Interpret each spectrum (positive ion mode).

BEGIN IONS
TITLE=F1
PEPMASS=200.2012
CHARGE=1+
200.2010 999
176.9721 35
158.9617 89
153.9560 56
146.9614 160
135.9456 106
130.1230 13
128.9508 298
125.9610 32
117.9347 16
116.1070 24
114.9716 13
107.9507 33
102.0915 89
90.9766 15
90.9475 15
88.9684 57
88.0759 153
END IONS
Ion formula probably C12H26NO+. RT = 5.1 min

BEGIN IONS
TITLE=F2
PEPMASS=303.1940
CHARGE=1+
303.1937 999 C17H28NaO3+ (precursor)
285.2218 126
243.1723 865 C15H24NaO+ (loss of C2H4O2)
203.1798 480 C15H23+
175.1482 103 C13H19+
165.1273 62 C11H17O+
163.1481 606 C12H19+
161.1326 230 C12H17+
159.1175 108 C12H15+
147.1171 217 C11H15+
145.1007 98 C11H13+
135.1167 60 C10H15+
133.1009 245 C10H13+
125.0960 82 C8H13O+
123.1169 112 C9H15+
121.1014 202 C9H13+
119.0854 319 C9H11+
111.1167 61 C8H15+
109.1015 265 C8H13+
107.0855 197 C8H11+
105.0700 214 C8H9+
99.0804 65 C6H11O+
95.0856 320 C7H11+
93.0700 130 C7H9+
91.0543 125 C7H7+
83.0858 59 C6H11+
83.0106 305 C2H4NaO2+
81.0703 379 C6H9+
END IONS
Ion formula probably C17H28NaO3+. RT = 5.1 min

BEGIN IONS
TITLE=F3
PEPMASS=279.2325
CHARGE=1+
279.2310 331 C18H31O2+ (precursor)
261.2211 102 C18H29O+ (loss of H2O)
243.2111 226 C18H27+ (loss of 2 H2O)
219.2115 109 C16H27+ (loss of C2H4O2)
173.1324 160
153.0913 84 C9H13O2+
151.1486 90 C11H19+
149.1327 120 C11H17+
145.1014 108 C11H13+
137.1330 171 C10H17+
137.0962 91 C9H13O+
135.1168 117 C10H15+
135.0807 166 C9H11O+
133.1011 174 C10H13+
133.0651 116 C9H9O+
131.0858 119 C10H11+
123.1171 268 C9H15+
121.1014 208 C9H13+
121.0648 103 C8H9O+
119.0855 97 C9H11+
109.1014 450 C8H13+
107.0857 224 C8H11+
95.0856 999 C7H11+
93.0700 296 C7H9+
83.0859 140 C6H11+
81.0701 939 C6H9+
80.9482 153
79.0546 126 C6H7+
END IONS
Likely the lipid FA 18:3 (C18H30O2, [M+H]+). RT = 5.2 min

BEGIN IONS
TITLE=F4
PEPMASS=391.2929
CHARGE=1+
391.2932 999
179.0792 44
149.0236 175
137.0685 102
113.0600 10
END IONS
Composition C21H40N2NaO3+; not identified further. RT = 5.2 min

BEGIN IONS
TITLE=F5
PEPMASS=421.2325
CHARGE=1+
421.2331 999 C18H39NaO7P+ (precursor)
341.2664 70 C18H38NaO4+ (loss of HPO3)
321.1447 288 C12H27NaO6P+
321.1102 25
241.7555 16
226.9507 40
221.0550 95 C6H15NaO5P+
216.9225 74
203.0447 66 C6H13NaO4P+
199.8668 16
168.9912 15
158.9642 72
146.9818 295 C2H5NaO4P+
97.0653 15 C6H9O+
90.9766 119
80.9481 104
END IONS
Likely Tri(butoxyethyl)phosphate, CCCCOCCOP(=O)(OCCOCCCC)OCCOCCCC (C18H39O7P, [M+Na]+). Class: Organic phosphoric acids and derivatives. RT = 5.3 min.
Structure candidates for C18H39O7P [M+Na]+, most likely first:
Tri(butoxyethyl)phosphate, CCCCOCCOP(=O)(OCCOCCCC)OCCOCCCC 0.87
none of these 0.13

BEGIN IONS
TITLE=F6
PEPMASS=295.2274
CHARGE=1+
277.2165 999 C18H29O2+ (loss of H2O)
259.2061 84 C18H27O+ (loss of 2 H2O)
241.1951 112 C18H25+ (loss of 3 H2O)
237.1101 106
161.1326 216 C12H17+
158.9643 233
151.1119 483 C10H15O+
149.1327 136 C11H17+
147.1169 157 C11H15+
135.1169 127 C10H15+
133.1013 183 C10H13+
125.0963 117 C8H13O+
121.1012 121 C9H13+
119.0858 106 C9H11+
109.1013 139 C8H13+
107.0856 271 C8H11+
105.0700 169 C8H9+
97.1013 85 C7H13+
95.0856 163 C7H11+
95.0493 304 C6H7O+
93.0700 285 C7H9+
91.0544 115 C7H7+
90.9767 546
83.0857 83 C6H11+
83.0493 107 C5H7O+
81.0701 266 C6H9+
81.0337 168 C5H5O+
79.0545 188 C6H7+
END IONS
A weak lead: FA 18:3;O, C18H30O3, [M+H]+. RT = 5.3 min

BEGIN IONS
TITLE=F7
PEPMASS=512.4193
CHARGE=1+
495.3886 165 C26H55O8+ (loss of NH3)
327.2027 44 C14H31O8+
305.2114 52
301.2741 56
283.2630 101
257.2477 79 C16H33O2+
256.2641 88 C16H34NO+
177.1124 94 C8H17O4+
133.0861 599 C6H13O3+
117.0912 95 C6H13O2+
97.1012 49 C7H13+
89.0599 999 C4H9O2+
85.1014 196 C6H13+
END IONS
[M+NH4]+ of C26H54O8; a weak lead is Dodecylheptaglycol, CCCCCCCCCCCCOCCOCCOCCOCCOCCOCCOCCO or something close to it. Class: Organooxygen compounds. RT = 5.5 min.
Structure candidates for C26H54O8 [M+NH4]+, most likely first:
Dodecylheptaglycol, CCCCCCCCCCCCOCCOCCOCCOCCOCCOCCOCCO 0.69
none of these 0.31

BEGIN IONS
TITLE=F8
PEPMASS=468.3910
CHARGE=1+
451.3625 193 C24H51O7+ (loss of NH3)
301.2743 46
283.1753 121 C12H27O7+
257.2480 87 C16H33O2+
177.1125 181
133.0860 509
89.0599 999
85.1014 218 C6H13+
END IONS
Ion C24H54NO7+, likely [M+NH4]+ of C24H50O7; structure open. Class: Organooxygen compounds. RT = 5.5 min.
Structure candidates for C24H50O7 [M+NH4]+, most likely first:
Hexaethylene glycol monododecyl ether, CCCCCCCCCCCCOCCOCCOCCOCCOCCOCCO 0.38
CCCCCCCCCCC(C)OCCOCCOCCOCCOCCOCCO (in silico) 0.05
none of these 0.57

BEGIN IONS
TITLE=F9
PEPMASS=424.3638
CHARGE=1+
407.3376 269 C22H47O6+ (loss of NH3)
257.2472 52
239.1492 214 C10H23O6+
177.1125 120
133.0860 525
89.0599 999
85.1014 172 C6H13+
END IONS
Likely Laureth-5, CCCCCCCCCCCCOCCOCCOCCOCCOCCO or a close isomer (C22H46O6, [M+NH4]+). Class: Organooxygen compounds. RT = 5.5 min.
Structure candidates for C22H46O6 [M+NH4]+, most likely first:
Laureth-5, CCCCCCCCCCCCOCCOCCOCCOCCOCCO 0.82
none of these 0.18

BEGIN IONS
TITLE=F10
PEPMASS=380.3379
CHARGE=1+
363.3108 379 C20H43O5+ (loss of NH3)
195.1228 353 C8H19O5+
177.1124 108
151.0975 52 C6H15O4+
133.0860 368
107.0704 48 C4H11O3+
89.0598 999
85.1014 154 C6H13+
END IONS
Likely 3,6,9,12-Tetraoxatetracosan-1-ol, CCCCCCCCCCCCOCCOCCOCCOCCO or a close isomer (C20H42O5, [M+NH4]+). RT = 5.5 min.
Structure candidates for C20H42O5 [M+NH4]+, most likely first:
3,6,9,12-Tetraoxatetracosan-1-ol, CCCCCCCCCCCCOCCOCCOCCOCCO 0.83
2-[2-[2-[2-(3-methylundecoxy)ethoxy]ethoxy]ethoxy]ethanol, CCCCCCCCC(C)CCOCCOCCOCCOCCO 0.06
none of these 0.11

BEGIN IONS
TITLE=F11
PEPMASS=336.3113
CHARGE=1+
319.2845 223 C18H39O4+ (loss of NH3)
151.0966 636 C6H15O4+
133.0860 254
107.0704 51 C4H11O3+
89.0599 999
85.1014 164 C6H13+
END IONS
Likely Triethylene Glycol Monododecyl Ether, CCCCCCCCCCCCOCCOCCOCCO or a close isomer (C18H38O4, [M+NH4]+). RT = 5.5 min.
Structure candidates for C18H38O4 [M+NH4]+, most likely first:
Triethylene Glycol Monododecyl Ether, CCCCCCCCCCCCOCCOCCOCCO 0.72
2-[2-[2-(10-methylundecoxy)ethoxy]ethoxy]ethanol, CC(C)CCCCCCCCCOCCOCCOCCO 0.06
2-[2-[2-(3-methylundecoxy)ethoxy]ethoxy]ethanol, CCCCCCCCC(C)CCOCCOCCOCCO 0.05
2-[2-[2-(9-methylundecoxy)ethoxy]ethoxy]ethanol, CCC(C)CCCCCCCCOCCOCCOCCO 0.04
2-[2-[2-(5-methylundecoxy)ethoxy]ethoxy]ethanol, CCCCCCC(C)CCCCOCCOCCOCCO 0.03
none of these 0.10

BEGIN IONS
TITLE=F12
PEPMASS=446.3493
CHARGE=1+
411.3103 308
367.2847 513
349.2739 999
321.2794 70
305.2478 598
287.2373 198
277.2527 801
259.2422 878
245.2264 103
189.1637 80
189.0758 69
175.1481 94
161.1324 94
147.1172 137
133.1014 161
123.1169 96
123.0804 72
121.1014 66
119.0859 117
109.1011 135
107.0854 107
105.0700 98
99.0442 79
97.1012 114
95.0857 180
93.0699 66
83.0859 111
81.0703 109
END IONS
By mass alone: 161.1324 C12H17+, 147.1172 C11H15+, 133.1014 C10H13+, 123.1169 C9H15+, 123.0804 C8H11O+, 121.1014 C9H13+, 119.0859 C9H11+, 109.1011 C8H13+, 107.0854 C8H11+, 105.0700 C8H9+, 99.0442 C5H7O2+, 97.1012 C7H13+, 95.0857 C7H11+, 93.0699 C7H9+, 83.0859 C6H11+, 81.0703 C6H9+. RT = 5.6 min

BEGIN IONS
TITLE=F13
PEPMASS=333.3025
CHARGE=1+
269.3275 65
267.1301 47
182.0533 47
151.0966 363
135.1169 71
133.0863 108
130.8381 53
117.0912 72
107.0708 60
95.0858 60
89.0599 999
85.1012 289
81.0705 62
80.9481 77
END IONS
By mass alone: 133.0863 C6H13O3+, 117.0912 C6H13O2+, 107.0708 C4H11O3+, 95.0858 C7H11+, 89.0599 C4H9O2+, 85.1012 C6H13+, 81.0705 C6H9+. Possible markers: 89.0599 (polyethylene glycol unit). RT = 5.6 min

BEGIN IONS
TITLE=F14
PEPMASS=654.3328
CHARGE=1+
637.3061 810 C33H51O8P2+ (loss of NH3)
581.2433 999 C29H43O8P2+ (loss of C4H11N)
525.1805 492 C25H35O8P2+
469.1177 165 C21H27O8P2+
393.0863 210 C15H23O8P2+
337.0237 368 C11H15O8P2+
239.0470 88 C11H12O4P+
147.1166 137 C11H15+
83.0493 66 C5H7O+
END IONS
Tentatively CC(C)(C)c1ccc(OP2(=O)OCC3(CO2)COP(=O)(Oc2ccc(C(C)(C)C)cc2C(C)(C)C)OC3)c(C(C)(C)C)c1 (C33H50O8P2, [M+NH4]+). RT = 5.6 min.
Structure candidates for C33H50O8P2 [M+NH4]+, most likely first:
CC(C)(C)c1ccc(OP2(=O)OCC3(CO2)COP(=O)(Oc2ccc(C(C)(C)C)cc2C(C)(C)C)OC3)c(C(C)(C)C)c1 0.66
none of these 0.34

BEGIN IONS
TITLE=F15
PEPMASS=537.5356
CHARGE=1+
537.5359 69 C34H69N2O2+ (precursor)
457.3477 52
299.3055 158 C18H39N2O+
282.2794 999 C18H36NO+
281.2954 302 C18H37N2+
END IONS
Likely N-[2-(hexadecanoylamino)ethyl]hexadecanamide, CCCCCCCCCCCCCCCC(=O)NCCNC(=O)CCCCCCCCCCCCCCC or a close isomer (C34H68N2O2, [M+H]+). Class: Fatty Acyls. RT = 5.6 min.
Structure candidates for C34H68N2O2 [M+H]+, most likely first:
N-[2-(hexadecanoylamino)ethyl]hexadecanamide, CCCCCCCCCCCCCCCC(=O)NCCNC(=O)CCCCCCCCCCCCCCC 0.72
2-hexyl-N-[2-(2-hexyldecanoylamino)ethyl]decanamide, CCCCCCCCC(CCCCCC)C(=O)NCCNC(=O)C(CCCCCC)CCCCCCCC 0.04
none of these 0.24

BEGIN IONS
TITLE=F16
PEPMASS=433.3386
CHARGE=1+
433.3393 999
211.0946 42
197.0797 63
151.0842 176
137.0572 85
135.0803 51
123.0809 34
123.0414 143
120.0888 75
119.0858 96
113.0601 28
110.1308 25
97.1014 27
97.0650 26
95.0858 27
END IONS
By mass alone: 135.0803 C9H11O+, 123.0809 C8H11O+, 119.0858 C9H11+, 113.0601 C6H9O2+, 97.1014 C7H13+, 97.0650 C6H9O+, 95.0858 C7H11+. RT = 5.7 min

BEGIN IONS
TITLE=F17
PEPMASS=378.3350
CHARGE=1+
378.3356 999 C22H45NNaO2+ (precursor)
247.7640 34
200.2424 37
141.0913 48 C8H13O2+
131.0704 37
125.0604 51
123.0803 80 C8H11O+
115.0755 87 C6H11O2+
113.0598 119 C6H9O2+
111.0807 92 C7H11O+
109.0649 54 C7H9O+
101.0598 87 C5H9O2+
99.0442 151 C5H7O2+
97.0646 221 C6H9O+
95.0853 78 C7H11+
95.0492 37 C6H7O+
93.0702 36 C7H9+
89.0597 48
85.0650 58 C5H9O+
85.0289 52 C4H5O2+
END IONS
Ion C22H45NNaO2+, likely [M+Na]+ of C22H45NO2; structure open. This ion alone may not settle the call. RT = 5.7 min

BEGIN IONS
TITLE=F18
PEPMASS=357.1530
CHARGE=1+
357.1519 489 C15H26NaO8+ (precursor)
339.3463 144
337.9955 51
283.1152 349 C12H20NaO6+ (loss of C3H6O2)
269.1351 54
265.1046 154 C12H18NaO5+ (loss of C3H8O3)
259.9557 69
251.0905 70
209.0787 999 C9H14NaO4+
197.0789 370 C8H14NaO4+
175.1105 54
149.0567 54 C7H10NaO2+
137.0574 472 C6H10NaO2+
123.0419 481 C5H8NaO2+
121.1018 66 C9H13+
101.0599 45 C5H9O2+
97.0647 102 C6H9O+
95.0849 60 C7H11+
83.0860 56 C6H11+
END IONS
Ion C15H26NaO8+, likely [M+Na]+ of C15H26O8; structure open. RT = 5.7 min

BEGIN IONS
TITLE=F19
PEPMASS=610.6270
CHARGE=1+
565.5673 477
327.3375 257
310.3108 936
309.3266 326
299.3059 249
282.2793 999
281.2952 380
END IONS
Losses from the precursor: C2H7N to 565.5673. Candidate ion formulas, none certain: C38H80N3O2+ (88% of fragment height). RT = 5.7 min

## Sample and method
Source: Eutypa lata
Acquired on: Q Exactive
Preparation in this study: Fungal culture extracts analysed by LC-MS on a Q Exactive.
Extract: culture extract
Title: Fungal siderophores with iron-addition
